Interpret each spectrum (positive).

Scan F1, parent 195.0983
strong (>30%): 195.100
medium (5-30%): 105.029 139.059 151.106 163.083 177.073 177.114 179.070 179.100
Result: Ion formula probably C9H16NaO3+. A better scan would help confirm this. Retention time: 147 s.

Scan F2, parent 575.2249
strong (>30%): 337.102 [C18H18NaO5+] 365.133 [C20H22NaO5+]
medium (5-30%): 233.075 251.153 255.098 [C14H16NaO3+] 261.110 295.097 338.108 365.048 366.135
Result: Likely formula C31H36O9 ([M+Na]+, ion C31H36NaO9+). (p = 0.75). Retention time: 148 s.

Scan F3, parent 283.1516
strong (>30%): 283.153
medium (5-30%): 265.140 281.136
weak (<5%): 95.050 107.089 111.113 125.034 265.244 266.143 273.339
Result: Ion formula probably C15H23O5+. A better scan would help confirm this. Retention time: 148 s.

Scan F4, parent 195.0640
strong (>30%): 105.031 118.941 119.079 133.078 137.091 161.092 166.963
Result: Ion formula probably C8H12NaO4+. Another ion of the same compound would help confirm this. Retention time: 150 s.

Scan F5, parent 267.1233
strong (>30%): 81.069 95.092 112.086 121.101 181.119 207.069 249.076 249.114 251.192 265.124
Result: Mass differences fit H2O to 249.114. Retention time: 150 s.

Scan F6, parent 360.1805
strong (>30%): 163.076 [C10H11O2+ (loss of C10H15NO3)]
medium (5-30%): 105.037 121.101 [C9H13+] 164.011 164.069 [C9H10NO2+ (loss of C11H16O3)] 198.098 236.986 240.106 315.074 343.104
Result: Ion formula C20H26NO5+; adduct and structure open. A better scan would help confirm this. (p = 0.92). Retention time: 150 s.
Ranked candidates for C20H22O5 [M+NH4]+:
  0.30 Di(propylene glycol) dibenzoate, CC(COCC(C)OC(=O)c1ccccc1)OC(=O)c1ccccc1
  0.13 2-(2-benzoyloxypropoxy)propyl benzoate, CC(COC(=O)c1ccccc1)OCC(C)OC(=O)c1ccccc1
  0.57 none of these

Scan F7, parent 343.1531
strong (>30%): 163.076 [C10H11O2+ (loss of C10H12O3)]
medium (5-30%): 105.034 [C7H5O+] 164.073
weak (<5%): 163.028
Result: [M+H]+ of C20H22O5; best candidate, uncertain: Di(propylene glycol) dibenzoate, CC(COCC(C)OC(=O)c1ccccc1)OC(=O)c1ccccc1. A better scan would help confirm this. (p = 0.59). Retention time: 154 s.
Ranked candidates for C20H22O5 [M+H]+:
  0.59 Di(propylene glycol) dibenzoate, CC(COCC(C)OC(=O)c1ccccc1)OC(=O)c1ccccc1
  0.08 2-(2-benzoyloxypropoxy)propyl benzoate, CC(COC(=O)c1ccccc1)OCC(C)OC(=O)c1ccccc1
  0.33 none of these

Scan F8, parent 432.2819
strong (>30%): 415.251 [C18H39O10+ (loss of NH3)] 432.282 [C18H42NO10+ (precursor)]
medium (5-30%): 109.070 133.085 [C6H13O3+] 177.119 233.077 235.084 261.119 415.168 416.272
Result: [M+NH4]+ of C18H38O10; best candidate, uncertain: Nonaethylene glycol, OCCOCCOCCOCCOCCOCCOCCOCCOCCO. A better scan would help confirm this. (p = 0.60). Retention time: 154 s.
Ranked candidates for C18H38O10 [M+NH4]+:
  0.60 Nonaethylene glycol, OCCOCCOCCOCCOCCOCCOCCOCCOCCO
  0.40 none of these

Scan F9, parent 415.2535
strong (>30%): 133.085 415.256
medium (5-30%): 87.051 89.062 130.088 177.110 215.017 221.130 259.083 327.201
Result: Ion formula C18H39O10+; adduct and structure open. A better scan would help confirm this. Retention time: 154 s.

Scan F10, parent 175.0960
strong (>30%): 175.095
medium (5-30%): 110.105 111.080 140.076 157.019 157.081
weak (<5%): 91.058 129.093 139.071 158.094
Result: Likely formula C8H14O4 ([M+H]+, ion C8H15O4+). Retention time: 158 s.

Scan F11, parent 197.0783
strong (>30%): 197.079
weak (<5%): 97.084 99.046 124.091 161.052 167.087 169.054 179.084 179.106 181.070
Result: Ion formula probably C10H13O4+. A better scan would help confirm this. Retention time: 159 s.

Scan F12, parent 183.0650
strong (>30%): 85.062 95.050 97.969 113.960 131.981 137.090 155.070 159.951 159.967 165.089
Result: Mass differences fit CO to 155.070. Retention time: 159 s.

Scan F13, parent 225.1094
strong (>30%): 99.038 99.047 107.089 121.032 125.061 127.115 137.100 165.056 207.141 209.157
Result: Unassigned. Retention time: 160 s.

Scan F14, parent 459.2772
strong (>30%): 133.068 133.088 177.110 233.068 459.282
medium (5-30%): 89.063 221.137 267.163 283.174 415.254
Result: [M+H]+ of C20H42O11, probably decaethylene glycol, OCCOCCOCCOCCOCCOCCOCCOCCOCCOCCO. Retention time: 161 s.

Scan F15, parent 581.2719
strong (>30%): 267.154 [C13H24NaO4+] 337.099
medium (5-30%): 249.107 [C12H18NaO4+] 265.140 [C13H22NaO4+] 268.120 268.156 337.167 [C18H25O6+] 338.102
weak (<5%): 339.145 466.049
Result: Likely formula C31H42O9 ([M+Na]+, ion C31H42NaO9+). A better scan would help confirm this. (p = 0.70). Retention time: 161 s.

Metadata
Source: Homo sapiens
MS platform: maXis
Treatment: decomposition of donor body outdoors
Clinical group: deceased
Material: skin swab
Method: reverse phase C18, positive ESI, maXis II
Extract: 80% methanol
Data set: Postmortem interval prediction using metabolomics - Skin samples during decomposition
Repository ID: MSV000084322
